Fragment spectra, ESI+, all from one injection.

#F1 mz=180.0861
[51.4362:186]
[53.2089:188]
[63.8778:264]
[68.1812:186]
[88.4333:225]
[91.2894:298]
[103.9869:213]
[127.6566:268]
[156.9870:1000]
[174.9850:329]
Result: Tentative composition C6H14NO5+. Much of the strong signal is not assigned to this ion. The spectrum may be mixed. RT 1347 s. Collision energy 35.

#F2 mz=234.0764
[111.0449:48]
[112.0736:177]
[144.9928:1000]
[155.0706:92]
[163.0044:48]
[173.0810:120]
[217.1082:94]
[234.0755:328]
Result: [M+Na]+ of C7H17NO4S; best candidate, uncertain: C[N+](C)(CCO)CCCS(=O)(=O)[O-]. Likely class: Organic sulfonic acids and derivatives. Confidence 0.59. RT 1350 s. Collision energy 35.
Structure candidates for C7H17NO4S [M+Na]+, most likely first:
C[N+](C)(CCO)CCCS(=O)(=O)[O-]: 0.59
none of these: 0.41

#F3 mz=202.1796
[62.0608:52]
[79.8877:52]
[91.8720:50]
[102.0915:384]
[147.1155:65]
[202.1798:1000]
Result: Likely 4-Hydroxy-1-(2-hydroxyethyl)-2,2,6,6-tetramethylpiperidine, CC1(C)CC(O)CC(C)(C)N1CCO (C11H23NO2, [M+H]+). Confidence 0.77. RT 1350 s. Collision energy 35.
Structure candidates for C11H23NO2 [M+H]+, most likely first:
4-Hydroxy-1-(2-hydroxyethyl)-2,2,6,6-tetramethylpiperidine, CC1(C)CC(O)CC(C)(C)N1CCO: 0.77
none of these: 0.23

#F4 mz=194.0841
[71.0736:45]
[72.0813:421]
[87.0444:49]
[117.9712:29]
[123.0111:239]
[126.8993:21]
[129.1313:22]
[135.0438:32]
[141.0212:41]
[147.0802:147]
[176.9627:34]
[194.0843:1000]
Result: Tentative composition C7H16NO3S+. Confidence 0.77. RT 1353 s. Collision energy 35.

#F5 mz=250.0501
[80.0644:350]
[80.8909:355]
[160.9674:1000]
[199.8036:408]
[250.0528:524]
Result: Reads as inorganic or metal-containing ion. Confidence 0.65. RT 1353 s. Collision energy 35.

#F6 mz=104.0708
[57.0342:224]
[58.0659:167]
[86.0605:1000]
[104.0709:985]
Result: [M+H]+ of C4H9NO2; best candidate, uncertain: 3-aminoisobutanoic acid, CC(CN)C(=O)O. Confidence 0.62. RT 1360 s. Collision energy 35.
Structure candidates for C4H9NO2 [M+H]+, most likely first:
3-aminoisobutanoic acid, CC(CN)C(=O)O: 0.62
none of these: 0.38

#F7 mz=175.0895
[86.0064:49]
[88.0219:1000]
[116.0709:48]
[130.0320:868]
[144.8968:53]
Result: [M+H]+ of C7H14N2OS; best candidate, uncertain: N,N-dimethylmorpholine-4-carbothioamide, CN(C)C(=S)N1CCOCC1. Confidence 0.59. RT 1360 s. Collision energy 35.
Structure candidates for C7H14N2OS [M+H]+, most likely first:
N,N-dimethylmorpholine-4-carbothioamide, CN(C)C(=S)N1CCOCC1: 0.59
none of these: 0.41

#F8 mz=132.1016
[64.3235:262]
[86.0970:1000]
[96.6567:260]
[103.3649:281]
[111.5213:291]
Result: Composition C6H14NO2+; not identified further. This scan alone may not settle the call. Much of the strong signal is not assigned to this ion. RT 1363 s. Collision energy 35.

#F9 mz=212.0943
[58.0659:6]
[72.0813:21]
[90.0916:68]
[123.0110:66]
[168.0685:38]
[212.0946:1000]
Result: Composition C7H18NO4S+; not identified further. Likely class: Organic sulfonic acids and derivatives. Confidence 1.00. RT 1363 s. Collision energy 35.
Structure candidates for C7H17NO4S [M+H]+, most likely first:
C[N+](C)(CCO)CCCS(=O)(=O)[O-]: 0.30
none of these: 0.70

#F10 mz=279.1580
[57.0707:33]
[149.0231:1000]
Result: Tentatively Dibutyl phthalate, CCCCOC(=O)c1ccccc1C(=O)OCCCC or a related isomer (C16H22O4, [M+H]+). Likely class: Benzene and substituted derivatives. Confidence 0.54. RT 1364 s. Collision energy 35.
Structure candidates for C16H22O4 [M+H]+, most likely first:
Dibutyl phthalate, CCCCOC(=O)c1ccccc1C(=O)OCCCC: 0.54
Diisobutyl phthalate, CC(C)COC(=O)c1ccccc1C(=O)OCC(C)C: 0.11
none of these: 0.35

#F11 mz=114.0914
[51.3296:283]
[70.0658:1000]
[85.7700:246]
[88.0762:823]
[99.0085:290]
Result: Tentative composition C6H12NO+. Confidence 0.68. RT 1366 s. Collision energy 35.

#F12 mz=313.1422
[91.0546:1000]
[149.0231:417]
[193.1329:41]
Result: Likely Benzyl butyl phthalate, CCCCOC(=O)c1ccccc1C(=O)OCc1ccccc1 or a close isomer (C19H20O4, [M+H]+). Likely class: Benzene and substituted derivatives. Confidence 0.86. RT 1367 s. Collision energy 35.
Structure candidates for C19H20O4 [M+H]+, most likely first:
Benzyl butyl phthalate, CCCCOC(=O)c1ccccc1C(=O)OCc1ccccc1: 0.86
none of these: 0.14

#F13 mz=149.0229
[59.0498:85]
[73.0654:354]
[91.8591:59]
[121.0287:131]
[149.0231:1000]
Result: Tentative composition C8H5O3+. May be an in-source fragment. RT 1370 s. Collision energy 35.

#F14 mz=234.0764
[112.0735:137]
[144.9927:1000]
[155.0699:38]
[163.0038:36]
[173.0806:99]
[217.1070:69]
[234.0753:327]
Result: [M+Na]+ of C7H17NO4S; best candidate, uncertain: C[N+](C)(CCO)CCCS(=O)(=O)[O-]. Likely class: Organic sulfonic acids and derivatives. Confidence 0.59. RT 1373 s. Collision energy 35.
Structure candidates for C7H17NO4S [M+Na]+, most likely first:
C[N+](C)(CCO)CCCS(=O)(=O)[O-]: 0.59
none of these: 0.41

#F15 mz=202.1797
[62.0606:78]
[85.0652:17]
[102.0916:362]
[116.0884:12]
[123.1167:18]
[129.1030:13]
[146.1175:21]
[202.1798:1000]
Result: Likely 4-Hydroxy-1-(2-hydroxyethyl)-2,2,6,6-tetramethylpiperidine, CC1(C)CC(O)CC(C)(C)N1CCO (C11H23NO2, [M+H]+). Likely class: Piperidines. Confidence 0.78. RT 1373 s. Collision energy 35.
Structure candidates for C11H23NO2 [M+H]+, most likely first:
4-Hydroxy-1-(2-hydroxyethyl)-2,2,6,6-tetramethylpiperidine, CC1(C)CC(O)CC(C)(C)N1CCO: 0.78
1-(2-hydroxyethyl)-2,2,5,6-tetramethylpiperidin-4-ol, CC1C(O)CC(C)(C)N(CCO)C1C: 0.04
1-(2-hydroxyethyl)-2,2,5,5-tetramethylpiperidin-4-ol, CC1(C)CN(CCO)C(C)(C)CC1O: 0.04
none of these: 0.14

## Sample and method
Sample origin: Mus musculus
Instrument: Thermo Q Exactive Orbitrap
Study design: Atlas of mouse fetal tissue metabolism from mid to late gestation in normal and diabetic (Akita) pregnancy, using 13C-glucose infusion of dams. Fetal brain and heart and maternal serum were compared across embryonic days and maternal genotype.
Run details: treatment: 13C-glucose infusion of dam for 3 hours; time: embryonic day 15; material: maternal serum; genotype: wild type dam; health: normal pregnancy (euglycemic)
Title: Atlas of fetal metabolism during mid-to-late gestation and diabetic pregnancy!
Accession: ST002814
